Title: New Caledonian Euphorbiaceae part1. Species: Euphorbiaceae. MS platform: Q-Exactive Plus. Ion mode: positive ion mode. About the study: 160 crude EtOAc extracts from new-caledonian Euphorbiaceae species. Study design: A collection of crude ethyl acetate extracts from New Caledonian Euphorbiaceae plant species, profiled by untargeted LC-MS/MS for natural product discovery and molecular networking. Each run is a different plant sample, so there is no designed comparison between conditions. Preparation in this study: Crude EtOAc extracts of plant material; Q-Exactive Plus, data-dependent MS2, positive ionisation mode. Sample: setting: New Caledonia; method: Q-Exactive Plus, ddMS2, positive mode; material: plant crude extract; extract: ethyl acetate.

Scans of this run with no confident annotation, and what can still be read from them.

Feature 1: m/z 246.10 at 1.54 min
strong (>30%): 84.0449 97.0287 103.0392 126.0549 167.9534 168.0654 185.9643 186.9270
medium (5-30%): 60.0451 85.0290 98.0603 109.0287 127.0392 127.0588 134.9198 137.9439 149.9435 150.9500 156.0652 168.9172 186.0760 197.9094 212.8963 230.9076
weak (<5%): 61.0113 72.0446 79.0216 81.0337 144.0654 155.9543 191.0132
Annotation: By mass alone: 126.0549 C6H8NO2+, 109.0287 C6H5O2+, 98.0603 C5H8NO+, 97.0287 C5H5O2+, 85.0290 C4H5O2+, 84.0449 C4H6NO+, 60.0451 C2H6NO+. Possible markers: 84.0449 (glutamate or glutamine fragment).

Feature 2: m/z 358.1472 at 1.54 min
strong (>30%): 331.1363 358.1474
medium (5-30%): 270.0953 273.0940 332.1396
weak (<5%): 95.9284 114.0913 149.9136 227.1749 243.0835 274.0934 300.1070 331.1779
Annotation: No confident match or formula.

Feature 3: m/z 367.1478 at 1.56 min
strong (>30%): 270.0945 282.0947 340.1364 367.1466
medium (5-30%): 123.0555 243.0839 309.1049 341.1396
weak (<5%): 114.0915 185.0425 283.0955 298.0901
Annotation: By mass alone: 123.0555 C6H7N2O+.
